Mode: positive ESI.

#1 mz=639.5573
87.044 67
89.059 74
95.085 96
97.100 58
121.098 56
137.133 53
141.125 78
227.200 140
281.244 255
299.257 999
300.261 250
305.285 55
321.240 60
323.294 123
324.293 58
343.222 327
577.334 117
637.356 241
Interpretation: Best ion formula, uncertain: C39H75O6+. Retention time: 6.7 min.

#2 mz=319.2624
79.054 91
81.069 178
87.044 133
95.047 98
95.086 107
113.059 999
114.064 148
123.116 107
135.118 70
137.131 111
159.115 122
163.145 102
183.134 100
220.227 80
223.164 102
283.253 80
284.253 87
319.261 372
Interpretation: The ion is C21H35O2+. This scan alone may not settle the call. Estimated probability 0.94. Retention time: 6.6 min.
Possible structures for C21H34O2 [M+H]+ (probability): 3alpha-hydroxy-5alpha-pregnan-20-one, CC(=O)C1CCC2C3CCC4CC(O)CCC4(C)C3CCC12C: 0.27; 5alpha-pregnan-20beta-ol-3-one, CC(O)C1CCC2C3CCC4CC(=O)CCC4(C)C3CCC12C: 0.08; CC1CC(=O)CC2CCC3C(CCC4(C)C3CCC4(C)O)C12C: 0.08; Methasterone, CC1CC2(C)C(CCC3C2CCC2(C)C3CCC2(C)O)CC1=O: 0.05; other: 0.52

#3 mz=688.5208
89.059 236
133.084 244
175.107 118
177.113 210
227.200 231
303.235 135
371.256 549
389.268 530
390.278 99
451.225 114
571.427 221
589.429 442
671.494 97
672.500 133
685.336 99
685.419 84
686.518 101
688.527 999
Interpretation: Neutral losses: NH3 to 671.494. Fragments with one fitting formula: 89.059 C4H9O2+. Retention time: 6.5 min.

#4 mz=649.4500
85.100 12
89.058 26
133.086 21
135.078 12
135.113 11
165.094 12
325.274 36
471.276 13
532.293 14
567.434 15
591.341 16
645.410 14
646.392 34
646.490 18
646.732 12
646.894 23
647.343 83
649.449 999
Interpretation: Best ion formula, uncertain: C32H66NaO11+. This scan alone may not settle the call. Retention time: 6.5 min.

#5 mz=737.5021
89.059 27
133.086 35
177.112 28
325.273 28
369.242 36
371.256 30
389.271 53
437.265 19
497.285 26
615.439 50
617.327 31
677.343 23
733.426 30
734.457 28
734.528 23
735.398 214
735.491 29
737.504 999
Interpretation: Best ion formula, uncertain: C36H74NaO13+. This ion alone may not settle the call. Retention time: 6.5 min.

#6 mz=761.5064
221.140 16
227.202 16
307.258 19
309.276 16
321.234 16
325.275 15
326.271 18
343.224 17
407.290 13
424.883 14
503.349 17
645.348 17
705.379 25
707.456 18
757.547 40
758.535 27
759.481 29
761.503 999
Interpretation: Best ion formula, uncertain: C40H73O13+. This scan alone may not settle the call. Retention time: 6.7 min.

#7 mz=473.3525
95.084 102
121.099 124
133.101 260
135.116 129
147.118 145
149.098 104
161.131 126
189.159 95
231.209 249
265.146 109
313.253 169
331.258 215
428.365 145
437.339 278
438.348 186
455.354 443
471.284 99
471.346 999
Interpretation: Best ion formula, uncertain: C30H47O4+. The selected precursor is its M+2 isotope peak. Estimated probability 0.60. Retention time: 6.6 min.

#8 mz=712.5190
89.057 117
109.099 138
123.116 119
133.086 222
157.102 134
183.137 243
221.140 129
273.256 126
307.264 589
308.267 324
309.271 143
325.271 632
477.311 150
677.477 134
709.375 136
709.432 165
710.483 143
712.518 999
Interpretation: Best ion formula, uncertain: C36H74NO12+. This scan alone may not settle the call. Retention time: 6.7 min.

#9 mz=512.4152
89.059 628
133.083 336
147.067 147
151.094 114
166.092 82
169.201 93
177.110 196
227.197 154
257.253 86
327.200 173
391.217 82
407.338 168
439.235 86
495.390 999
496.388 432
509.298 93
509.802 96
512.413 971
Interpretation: Neutral losses: NH3 to 495.390. Best ion formula, uncertain: C26H58NO8+. Estimated probability 0.58. Retention time: 6.6 min.
Possible structures for C26H54O8 [M+NH4]+ (probability): Dodecylheptaglycol, CCCCCCCCCCCCOCCOCCOCCOCCOCCOCCOCCO: 0.21; other: 0.79

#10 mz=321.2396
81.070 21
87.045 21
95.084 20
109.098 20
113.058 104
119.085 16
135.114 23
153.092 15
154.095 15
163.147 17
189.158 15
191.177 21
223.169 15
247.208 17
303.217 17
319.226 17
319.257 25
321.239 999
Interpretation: Best ion formula, uncertain: C18H34NaO3+. This scan alone may not settle the call. Retention time: 6.6 min.

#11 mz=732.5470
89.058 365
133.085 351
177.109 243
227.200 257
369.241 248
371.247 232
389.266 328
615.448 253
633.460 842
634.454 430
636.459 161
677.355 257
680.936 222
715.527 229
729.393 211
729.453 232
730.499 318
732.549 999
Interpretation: Best ion formula, uncertain: C36H78NO13+. This scan alone may not settle the call. Retention time: 6.5 min.

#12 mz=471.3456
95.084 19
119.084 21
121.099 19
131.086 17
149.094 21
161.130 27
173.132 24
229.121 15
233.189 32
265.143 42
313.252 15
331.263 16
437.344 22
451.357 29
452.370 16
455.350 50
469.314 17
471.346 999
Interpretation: Fragments: 265.143 C15H21O4+, 233.189 C16H25O+, 173.132 C13H17+, 131.086 C10H11+. The ion is C30H47O4+. Retention time: 6.6 min.

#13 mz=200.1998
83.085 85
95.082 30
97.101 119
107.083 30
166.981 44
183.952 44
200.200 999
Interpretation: The ion is C12H26NO+. This scan alone may not settle the call. Estimated probability 0.95. Retention time: 6.6 min.

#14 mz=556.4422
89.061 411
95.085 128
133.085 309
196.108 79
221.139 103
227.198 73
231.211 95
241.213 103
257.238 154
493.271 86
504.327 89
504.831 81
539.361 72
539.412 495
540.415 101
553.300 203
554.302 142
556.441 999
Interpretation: Best ion formula, uncertain: C28H62NO9+. Retention time: 6.6 min.

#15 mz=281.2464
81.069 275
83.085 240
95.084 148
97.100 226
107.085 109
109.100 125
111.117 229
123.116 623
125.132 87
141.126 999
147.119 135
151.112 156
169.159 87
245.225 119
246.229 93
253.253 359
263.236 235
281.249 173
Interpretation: Neutral losses: H2O to 263.236, 2 H2O to 245.225. The ion is C18H33O2+. Estimated probability 1.00. Retention time: 6.6 min.

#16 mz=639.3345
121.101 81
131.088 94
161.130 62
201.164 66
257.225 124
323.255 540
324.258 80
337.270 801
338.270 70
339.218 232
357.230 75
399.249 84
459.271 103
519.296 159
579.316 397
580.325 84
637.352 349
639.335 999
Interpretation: Neutral losses: C6H12O6 to 459.271. Best ion formula, uncertain: C31H52NaO12+. This scan alone may not settle the call. Estimated probability 0.82. Retention time: 6.5 min.

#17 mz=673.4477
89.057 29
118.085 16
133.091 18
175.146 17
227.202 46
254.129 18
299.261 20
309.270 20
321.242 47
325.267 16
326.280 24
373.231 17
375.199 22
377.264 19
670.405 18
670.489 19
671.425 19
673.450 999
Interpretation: Best ion formula, uncertain: C36H65O11+. This scan alone may not settle the call. Retention time: 6.7 min.

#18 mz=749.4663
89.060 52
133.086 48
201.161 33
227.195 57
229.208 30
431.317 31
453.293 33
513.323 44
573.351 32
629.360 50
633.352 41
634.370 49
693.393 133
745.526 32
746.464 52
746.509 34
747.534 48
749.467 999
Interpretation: The ion is C36H70NaO14+. This ion alone may not settle the call. Retention time: 6.7 min.

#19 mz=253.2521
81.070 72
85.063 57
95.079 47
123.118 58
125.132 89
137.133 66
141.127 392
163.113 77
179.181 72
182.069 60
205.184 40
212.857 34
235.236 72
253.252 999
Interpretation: C17H33O+; most likely C17H32O as [M+H]+. No structure assigned. Estimated probability 0.74. Retention time: 6.6 min.
Possible structures for C17H32O [M+H]+ (probability): Siphonarienone, CCCC(C)CC(C)CC(C)C=C(C)C(=O)CC: 0.10; CCCCCCC=CCCC(=O)CCCCCC (in silico): 0.04; other: 0.86

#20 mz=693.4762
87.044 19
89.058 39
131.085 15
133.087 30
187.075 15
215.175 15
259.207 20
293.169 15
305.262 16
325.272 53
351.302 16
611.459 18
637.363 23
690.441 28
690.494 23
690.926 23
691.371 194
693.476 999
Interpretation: Best ion formula, uncertain: C36H69O12+. This scan alone may not settle the call. Retention time: 6.5 min.

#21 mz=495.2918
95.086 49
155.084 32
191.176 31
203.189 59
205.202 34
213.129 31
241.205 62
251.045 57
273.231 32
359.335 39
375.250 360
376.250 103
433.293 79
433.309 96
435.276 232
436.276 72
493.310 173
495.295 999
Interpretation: The ion is C25H44NaO8+. This scan alone may not settle the call. Estimated probability 0.90. Retention time: 6.7 min.

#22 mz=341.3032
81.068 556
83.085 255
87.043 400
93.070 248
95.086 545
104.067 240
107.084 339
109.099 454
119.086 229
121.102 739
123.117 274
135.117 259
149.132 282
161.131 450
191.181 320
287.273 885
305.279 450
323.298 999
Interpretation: The ion is C21H41O3+. This scan alone may not settle the call. Retention time: 6.7 min.

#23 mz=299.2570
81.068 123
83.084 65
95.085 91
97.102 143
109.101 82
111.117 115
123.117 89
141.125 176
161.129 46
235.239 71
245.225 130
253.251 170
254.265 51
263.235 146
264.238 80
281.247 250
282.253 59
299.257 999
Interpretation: Neutral losses: H2O to 281.247, 2 H2O to 263.235, CH2O2 to 253.251, 3 H2O to 245.225. C18H35O3+; most likely C18H34O3 as [M+H]+. No structure assigned. Estimated probability 0.86. Retention time: 6.6 min.
Possible structures for C18H34O3 [M+H]+ (probability): 10-Oxooctadecanoic acid, CCCCCCCCC(=O)CCCCCCCCC(=O)O: 0.26; FA 18:1+1O, CCCCCCCCC1OC1CCCCCCCC(=O)O: 0.05; other: 0.69

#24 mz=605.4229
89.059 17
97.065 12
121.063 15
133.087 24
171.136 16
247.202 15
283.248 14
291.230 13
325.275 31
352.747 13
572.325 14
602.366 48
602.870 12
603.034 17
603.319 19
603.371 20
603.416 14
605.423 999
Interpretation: Fragment formulas: 97.065 C6H9O+, 89.059 C4H9O2+. Best ion formula, uncertain: C30H62NaO10+. Retention time: 6.5 min.

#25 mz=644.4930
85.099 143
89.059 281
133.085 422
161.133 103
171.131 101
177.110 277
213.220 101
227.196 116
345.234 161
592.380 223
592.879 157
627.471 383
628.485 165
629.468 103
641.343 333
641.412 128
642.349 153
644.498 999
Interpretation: Fragments with one fitting formula: 161.133 C12H17+, 89.059 C4H9O2+. Retention time: 6.5 min.

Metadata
Species: Homo sapiens
MS platform: maXis impact HD
Method: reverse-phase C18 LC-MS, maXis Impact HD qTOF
Extract: 90% ethanol-water
Material: stool (fecal swab)
Data set: American Gut Phase 1 - Metabolomics
Keywords: human, stool, fecal, metabolome
